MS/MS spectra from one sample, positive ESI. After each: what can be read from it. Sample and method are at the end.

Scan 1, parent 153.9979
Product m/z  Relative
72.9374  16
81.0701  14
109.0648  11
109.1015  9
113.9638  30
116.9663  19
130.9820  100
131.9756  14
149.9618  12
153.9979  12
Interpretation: Likely inorganic or metal-containing ion. Confidence 0.80. Retention time: 57 s.

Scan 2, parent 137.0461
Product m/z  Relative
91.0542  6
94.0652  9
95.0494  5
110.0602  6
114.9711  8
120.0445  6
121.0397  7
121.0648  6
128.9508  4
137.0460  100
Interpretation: Ion C5H5N4O+, likely [M+H]+ of C5H4N4O; structure open. Retention time: 56 s.

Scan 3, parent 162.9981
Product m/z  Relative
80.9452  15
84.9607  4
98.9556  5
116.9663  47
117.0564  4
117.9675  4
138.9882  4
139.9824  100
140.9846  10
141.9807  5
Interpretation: Likely inorganic or metal-containing ion. Confidence 0.80. Retention time: 59 s.

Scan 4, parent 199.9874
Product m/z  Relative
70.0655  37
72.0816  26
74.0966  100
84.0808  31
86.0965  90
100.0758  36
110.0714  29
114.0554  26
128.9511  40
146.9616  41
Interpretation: Reads as iron adduct ion (FeC5H8N2O3+). This scan alone may not settle the call. Confidence 0.92. Retention time: 59 s.

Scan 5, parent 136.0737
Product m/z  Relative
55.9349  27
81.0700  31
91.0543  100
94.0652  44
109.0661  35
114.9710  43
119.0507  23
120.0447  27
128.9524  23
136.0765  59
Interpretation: Fragments with one fitting formula: 94.0652 C6H8N+, 81.0700 C6H9+. Retention time: 59 s.

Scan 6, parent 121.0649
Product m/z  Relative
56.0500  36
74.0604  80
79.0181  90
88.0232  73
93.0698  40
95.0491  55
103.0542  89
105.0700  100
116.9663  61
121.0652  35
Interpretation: The ion is C8H9O+. Retention time: 56 s.

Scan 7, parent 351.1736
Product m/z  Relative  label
70.0654  21  C4H8N+
72.0810  18  C4H10N+
86.0965  42  C5H12N+
120.0809  100  C8H10N+
132.1022  22  C6H14NO2+
136.0761  31  C8H10NO+
148.0605  15  C5H10NO4+
177.1023  30  C10H13N2O+ (loss of C4H14O7)
191.1209  24
231.1333  17  C10H19N2O4+ (loss of C4H8O4)
Interpretation: Ion C14H27N2O8+, likely [M+H]+ of C14H26N2O8; structure open. Confidence 0.71. Retention time: 58 s.

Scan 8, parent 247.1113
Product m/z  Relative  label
56.0499  28  C3H6N+ (loss of C7H13NO3S)
70.0655  25  C4H8N+ (loss of C6H11NO3S)
72.0810  45  C4H10N+ (loss of C6H9NO3S)
84.0809  19  C5H10N+ (loss of C5H9NO3S)
86.0965  100  C5H12N+ (loss of C5H7NO3S)
104.0529  73  C4H10NS+ (loss of C6H9NO3)
116.0707  96  C5H10NO2+ (loss of C5H9NOS)
124.0872  24
132.1036  15
230.1063  17
Interpretation: Tentatively Methionylproline, CSCCC(N)C(=O)N1CCCC1C(=O)O or a related isomer (C10H18N2O3S, [M+H]+). Class: Carboxylic acids and derivatives. Confidence 0.69. Retention time: 55 s.
Structure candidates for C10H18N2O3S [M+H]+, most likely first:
- Methionylproline, CSCCC(N)C(=O)N1CCCC1C(=O)O, p=69%
- something else, p=31%

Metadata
Organism: Mus musculus
Acquired on: Q-Exactive
Preparation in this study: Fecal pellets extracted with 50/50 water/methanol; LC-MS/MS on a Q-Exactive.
This injection: setting: On counter; genotype: LDLR knockout; dose: 8 weeks; medium: high-fat diet; time: collection 15; cage: 4; treatment: room air control; extract: 50/50 water/methanol; material: feces; latitude and longitude as deposited: 32.84 N, 117.26 W
Data set: Mouse Fecal Metabolites
Accession: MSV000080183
